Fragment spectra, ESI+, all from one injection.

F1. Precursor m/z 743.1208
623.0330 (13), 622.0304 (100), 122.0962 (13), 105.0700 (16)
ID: Fragments with one fitting formula: 122.0962 C8H12N+, 105.0700 C8H9+. Formula: undetermined. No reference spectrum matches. Observed at 0.8 min.

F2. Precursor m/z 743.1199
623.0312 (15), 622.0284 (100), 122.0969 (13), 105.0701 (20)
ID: Fragments with one fitting formula: 122.0969 C8H12N+, 105.0701 C8H9+. Formula: undetermined. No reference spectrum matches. Observed at 0.8 min.

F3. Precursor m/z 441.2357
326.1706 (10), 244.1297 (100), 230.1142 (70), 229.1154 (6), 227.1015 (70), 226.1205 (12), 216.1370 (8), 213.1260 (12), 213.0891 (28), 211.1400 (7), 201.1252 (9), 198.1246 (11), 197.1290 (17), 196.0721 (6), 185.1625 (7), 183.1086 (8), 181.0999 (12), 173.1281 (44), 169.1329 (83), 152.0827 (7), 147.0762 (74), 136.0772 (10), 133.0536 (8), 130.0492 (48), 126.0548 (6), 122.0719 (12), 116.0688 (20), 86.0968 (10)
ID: Fragment formulas: 244.1297 C10H18N3O4+, 230.1142 C9H16N3O4+, 169.1329 C9H17N2O+, 147.0762 C5H11N2O3+. Ion C20H33N4O7+, likely [M+H]+ of C20H32N4O7; structure open. Confidence 0.80. Observed at 1.1 min.

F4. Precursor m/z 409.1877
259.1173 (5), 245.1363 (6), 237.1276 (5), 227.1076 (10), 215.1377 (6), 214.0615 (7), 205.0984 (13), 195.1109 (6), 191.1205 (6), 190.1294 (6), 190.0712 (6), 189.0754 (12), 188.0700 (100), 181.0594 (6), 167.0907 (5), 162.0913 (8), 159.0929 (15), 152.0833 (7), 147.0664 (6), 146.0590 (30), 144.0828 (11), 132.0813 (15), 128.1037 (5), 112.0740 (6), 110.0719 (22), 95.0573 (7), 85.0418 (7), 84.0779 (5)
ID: Tentative composition C22H25N4O4+. A better scan would help confirm this. Confidence 0.65. Observed at 1.2 min.

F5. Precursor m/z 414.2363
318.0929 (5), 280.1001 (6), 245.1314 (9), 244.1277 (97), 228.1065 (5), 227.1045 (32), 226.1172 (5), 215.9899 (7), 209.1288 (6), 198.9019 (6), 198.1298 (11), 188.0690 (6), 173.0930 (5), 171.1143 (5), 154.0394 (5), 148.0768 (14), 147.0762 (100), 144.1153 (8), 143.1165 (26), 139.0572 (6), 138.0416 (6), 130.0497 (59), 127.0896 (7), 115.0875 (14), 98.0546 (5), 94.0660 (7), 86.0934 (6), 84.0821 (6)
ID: Tentative composition C18H32N5O6+. This spectrum alone may not be enough to confirm it. Confidence 0.64. Observed at 1.2 min.

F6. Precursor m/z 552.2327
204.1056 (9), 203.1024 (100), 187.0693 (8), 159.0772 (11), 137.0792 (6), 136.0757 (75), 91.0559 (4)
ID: Fragments: 203.1024 C8H15N2O4+, 136.0757 C8H10NO+. Tentatively CC(NC(=O)C(N)CC(=O)O)C(=O)NC(Cc1ccc(O)cc1)C(=O)N1CCCC1C(=O)NC(CO)C(=O)O or a related isomer (C24H33N5O10, [M+H]+). Likely class: Polypeptides. Confidence 0.54. Observed at 1.4 min.
Structure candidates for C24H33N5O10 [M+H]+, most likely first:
  CC(NC(=O)C(N)CC(=O)O)C(=O)NC(Cc1ccc(O)cc1)C(=O)N1CCCC1C(=O)NC(CO)C(=O)O, p=0.54
  other, p=0.46

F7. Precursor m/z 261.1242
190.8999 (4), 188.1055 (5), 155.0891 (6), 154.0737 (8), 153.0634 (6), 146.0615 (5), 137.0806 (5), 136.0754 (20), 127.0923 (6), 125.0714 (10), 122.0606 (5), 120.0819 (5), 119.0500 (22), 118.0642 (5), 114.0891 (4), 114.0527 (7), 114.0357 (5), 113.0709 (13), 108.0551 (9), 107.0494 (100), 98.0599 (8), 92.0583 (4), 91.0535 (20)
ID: Fragment formulas: 119.0500 C8H7O+, 107.0494 C7H7O+, 91.0535 C7H7+. Likely cyclo(tyrosyl-prolyl), O=C1NC(Cc2ccc(O)cc2)C(=O)N2CCCC12 or a close isomer (C14H16N2O3, [M+H]+). Likely class: Carboxylic acids and derivatives. Confidence 0.84. Observed at 1.6 min.
Structure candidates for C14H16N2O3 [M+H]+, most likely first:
  cyclo(tyrosyl-prolyl), O=C1NC(Cc2ccc(O)cc2)C(=O)N2CCCC12, p=0.84
  other, p=0.16

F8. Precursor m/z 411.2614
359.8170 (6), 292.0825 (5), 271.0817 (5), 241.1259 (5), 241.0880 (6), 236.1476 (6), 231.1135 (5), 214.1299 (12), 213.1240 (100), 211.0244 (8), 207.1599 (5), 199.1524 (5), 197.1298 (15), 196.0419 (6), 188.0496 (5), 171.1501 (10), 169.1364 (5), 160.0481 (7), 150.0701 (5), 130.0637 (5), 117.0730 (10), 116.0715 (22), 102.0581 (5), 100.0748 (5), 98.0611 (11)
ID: Fragment formulas: 213.1240 C10H17N2O3+, 171.1501 C9H19N2O+, 116.0715 C5H10NO2+, 100.0748 C5H10NO+. Likely CC(C)C(N)C(=O)NC(C(=O)N1CCCC1C(=O)N1CCCC1C(=O)O)C(C)C or a close isomer (C20H34N4O5, [M+H]+). Confidence 0.71. Observed at 1.9 min.
Structure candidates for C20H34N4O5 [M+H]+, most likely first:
  CC(C)C(N)C(=O)NC(C(=O)N1CCCC1C(=O)N1CCCC1C(=O)O)C(C)C, p=0.71
  CC(C)C(N)C(=O)N1CCCC1C(=O)OC(=O)C1CCCN1C(=O)C(N)C(C)C, p=0.06
  other, p=0.23

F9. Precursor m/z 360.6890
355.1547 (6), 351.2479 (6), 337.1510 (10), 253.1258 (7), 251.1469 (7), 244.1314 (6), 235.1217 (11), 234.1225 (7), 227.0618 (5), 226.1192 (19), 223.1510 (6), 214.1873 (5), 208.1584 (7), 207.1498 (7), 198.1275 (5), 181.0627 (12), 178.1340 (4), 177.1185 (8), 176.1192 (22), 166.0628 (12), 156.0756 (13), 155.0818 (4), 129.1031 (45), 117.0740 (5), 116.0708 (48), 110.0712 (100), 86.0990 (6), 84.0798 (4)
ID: Fragments with one fitting formula: 116.0708 C5H10NO2+, 110.0712 C5H8N3+. Commonly read as 110.0712 (histidine immonium), though other structures fit. Formula: undetermined. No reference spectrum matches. Observed at 2.1 min.

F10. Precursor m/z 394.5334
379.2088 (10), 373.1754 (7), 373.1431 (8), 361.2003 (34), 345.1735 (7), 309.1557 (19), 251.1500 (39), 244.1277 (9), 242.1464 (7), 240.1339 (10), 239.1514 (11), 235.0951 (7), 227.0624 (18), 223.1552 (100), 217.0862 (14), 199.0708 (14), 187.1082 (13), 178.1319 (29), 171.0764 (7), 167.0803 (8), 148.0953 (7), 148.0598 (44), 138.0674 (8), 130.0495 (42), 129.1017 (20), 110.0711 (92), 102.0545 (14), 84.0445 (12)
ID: Fragments with one fitting formula: 171.0764 C7H11N2O3+, 130.0495 C5H8NO3+, 129.1017 C6H13N2O+, 110.0711 C5H8N3+, 102.0545 C4H8NO2+, 84.0445 C4H6NO+. Commonly read as 110.0711 (histidine immonium), though other structures fit. Formula: undetermined. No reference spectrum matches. Observed at 2.2 min.

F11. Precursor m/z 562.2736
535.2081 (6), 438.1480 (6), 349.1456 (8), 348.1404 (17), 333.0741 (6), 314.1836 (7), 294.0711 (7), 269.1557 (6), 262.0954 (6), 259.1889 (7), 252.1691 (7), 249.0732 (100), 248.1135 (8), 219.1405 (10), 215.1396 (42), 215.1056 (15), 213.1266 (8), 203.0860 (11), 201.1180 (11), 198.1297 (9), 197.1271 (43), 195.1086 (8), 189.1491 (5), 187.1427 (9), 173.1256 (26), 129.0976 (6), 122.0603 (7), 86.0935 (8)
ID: Composition C23H40N5O11+; not identified further. A better scan would help confirm this. Observed at 2.2 min.

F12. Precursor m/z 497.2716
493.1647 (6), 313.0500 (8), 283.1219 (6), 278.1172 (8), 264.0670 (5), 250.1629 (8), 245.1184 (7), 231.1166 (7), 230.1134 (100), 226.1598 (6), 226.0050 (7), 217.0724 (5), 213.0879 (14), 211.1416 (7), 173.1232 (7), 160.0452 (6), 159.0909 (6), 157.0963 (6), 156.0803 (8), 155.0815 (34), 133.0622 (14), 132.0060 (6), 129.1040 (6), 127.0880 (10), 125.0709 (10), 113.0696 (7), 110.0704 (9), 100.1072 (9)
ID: Fragments with one fitting formula: 156.0803 C11H10N+, 155.0815 C7H11N2O2+, 125.0709 C6H9N2O+. Formula: undetermined. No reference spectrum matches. Observed at 2.3 min.

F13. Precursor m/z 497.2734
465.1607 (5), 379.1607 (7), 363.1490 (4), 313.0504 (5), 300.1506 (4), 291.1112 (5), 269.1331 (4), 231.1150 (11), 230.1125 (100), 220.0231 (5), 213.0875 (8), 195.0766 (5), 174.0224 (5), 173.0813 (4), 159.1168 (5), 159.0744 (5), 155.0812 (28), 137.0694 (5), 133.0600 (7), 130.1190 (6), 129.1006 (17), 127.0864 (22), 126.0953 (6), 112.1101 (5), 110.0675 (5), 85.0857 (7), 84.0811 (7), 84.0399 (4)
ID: Assigned ions: 155.0812 C7H11N2O2+, 127.0864 C6H11N2O+. Tentative composition C22H37N6O7+. Confidence 0.64. Observed at 2.3 min.
Structure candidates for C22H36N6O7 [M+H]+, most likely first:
  CCC(C)C(NC(=O)C1CCCN1C(=O)CN)C(=O)N1CCCC1C(=O)NC(CC(N)=O)C(=O)O, p=0.31
  CCC(C)C(NC(=O)CNC(=O)C1CCCN1)C(=O)N1CCCC1C(=O)NC(CC(N)=O)C(=O)O (in silico), p=0.04
  other, p=0.65

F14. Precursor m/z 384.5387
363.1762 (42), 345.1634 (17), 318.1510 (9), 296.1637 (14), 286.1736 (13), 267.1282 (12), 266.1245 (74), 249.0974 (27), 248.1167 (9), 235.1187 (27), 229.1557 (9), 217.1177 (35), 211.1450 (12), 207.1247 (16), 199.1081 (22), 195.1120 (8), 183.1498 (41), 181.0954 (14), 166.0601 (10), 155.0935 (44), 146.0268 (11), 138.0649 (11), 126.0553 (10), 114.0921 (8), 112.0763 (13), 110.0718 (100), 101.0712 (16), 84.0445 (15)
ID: Fragments with one fitting formula: 126.0553 C6H8NO2+, 110.0718 C5H8N3+, 101.0712 C4H9N2O+, 84.0445 C4H6NO+. Commonly read as 110.0718 (histidine immonium), 84.0445 (glutamate or glutamine fragment), though other structures fit. Formula: undetermined. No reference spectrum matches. Observed at 2.3 min.

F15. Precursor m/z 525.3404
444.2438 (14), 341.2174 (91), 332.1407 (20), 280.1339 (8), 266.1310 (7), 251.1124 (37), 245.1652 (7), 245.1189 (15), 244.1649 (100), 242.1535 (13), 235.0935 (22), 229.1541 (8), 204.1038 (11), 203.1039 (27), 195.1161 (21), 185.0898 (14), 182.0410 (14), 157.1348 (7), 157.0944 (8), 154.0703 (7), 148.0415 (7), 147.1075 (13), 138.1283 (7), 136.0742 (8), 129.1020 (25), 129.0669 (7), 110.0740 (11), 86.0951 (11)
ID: Tentative composition C25H45N6O6+. This spectrum alone may not be enough to confirm it. Confidence 0.52. Observed at 2.3 min.

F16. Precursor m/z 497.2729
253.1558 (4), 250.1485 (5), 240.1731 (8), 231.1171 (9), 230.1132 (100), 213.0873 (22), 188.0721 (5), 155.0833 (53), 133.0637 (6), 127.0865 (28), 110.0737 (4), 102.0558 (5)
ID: Fragments: 230.1132 C9H16N3O4+, 127.0865 C6H11N2O+, 102.0558 C4H8NO2+. Tentatively CCC(C)C(NC(=O)C1CCCN1C(=O)CN)C(=O)N1CCCC1C(=O)NC(CC(N)=O)C(=O)O or a related isomer (C22H36N6O7, [M+H]+). Likely class: Polypeptides. Confidence 0.52. Observed at 2.3 min.
Structure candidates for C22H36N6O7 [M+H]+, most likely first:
  CCC(C)C(NC(=O)C1CCCN1C(=O)CN)C(=O)N1CCCC1C(=O)NC(CC(N)=O)C(=O)O, p=0.30
  CC(C)CC(NC(=O)C1CCCN1C(=O)CN)C(=O)N1CCCC1C(=O)NC(CC(N)=O)C(=O)O (in silico), p=0.10
  other, p=0.60

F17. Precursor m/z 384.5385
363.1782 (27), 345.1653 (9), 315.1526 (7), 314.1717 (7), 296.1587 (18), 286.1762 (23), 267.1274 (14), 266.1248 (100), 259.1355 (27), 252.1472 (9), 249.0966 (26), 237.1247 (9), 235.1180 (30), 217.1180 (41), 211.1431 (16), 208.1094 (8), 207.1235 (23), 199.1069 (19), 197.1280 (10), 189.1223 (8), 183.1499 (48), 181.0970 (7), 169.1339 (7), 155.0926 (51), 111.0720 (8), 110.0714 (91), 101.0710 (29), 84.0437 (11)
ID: Fragments with one fitting formula: 169.1339 C9H17N2O+, 155.0926 C6H11N4O+, 110.0714 C5H8N3+, 101.0710 C4H9N2O+. Commonly read as 110.0714 (histidine immonium), though other structures fit. Formula: undetermined. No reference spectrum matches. Observed at 2.3 min.

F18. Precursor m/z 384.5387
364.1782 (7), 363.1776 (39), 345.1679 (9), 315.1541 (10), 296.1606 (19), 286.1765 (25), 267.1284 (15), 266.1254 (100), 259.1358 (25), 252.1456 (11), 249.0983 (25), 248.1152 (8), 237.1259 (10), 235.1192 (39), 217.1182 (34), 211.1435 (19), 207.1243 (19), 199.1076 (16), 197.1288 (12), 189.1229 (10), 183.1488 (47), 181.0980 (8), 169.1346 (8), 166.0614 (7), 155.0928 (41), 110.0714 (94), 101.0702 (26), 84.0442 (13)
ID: Fragments with one fitting formula: 155.0928 C6H11N4O+, 110.0714 C5H8N3+, 84.0442 C4H6NO+. Commonly read as 110.0714 (histidine immonium), though other structures fit. Formula: undetermined. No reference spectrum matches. Observed at 2.4 min.

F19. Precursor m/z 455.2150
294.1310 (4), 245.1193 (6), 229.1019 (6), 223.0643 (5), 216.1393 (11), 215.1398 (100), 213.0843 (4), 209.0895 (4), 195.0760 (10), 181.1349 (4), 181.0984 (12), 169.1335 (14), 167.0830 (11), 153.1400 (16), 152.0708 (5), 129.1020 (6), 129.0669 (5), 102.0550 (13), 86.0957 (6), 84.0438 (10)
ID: Fragments: 215.1398 C10H19N2O3+, 195.0760 C9H11N2O3+, 169.1335 C9H17N2O+, 102.0550 C4H8NO2+. Ion C20H31N4O8+, likely [M+H]+ of C20H30N4O8; structure open. Confidence 0.88. Observed at 2.4 min.
Structure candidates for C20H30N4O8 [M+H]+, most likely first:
  CC(C)C(NC(=O)C1CCCN1C(=O)C(CCC(=O)O)NC(=O)C1CCC(=O)N1)C(=O)O (in silico), p=0.16
  other, p=0.84

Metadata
MS platform: maXis
Sample: setting: bioreactor; time: 6 h; treatment: Cholic acid
Study: Bile Acid Bioreactor Samples
Tags: Bile Acids
Repository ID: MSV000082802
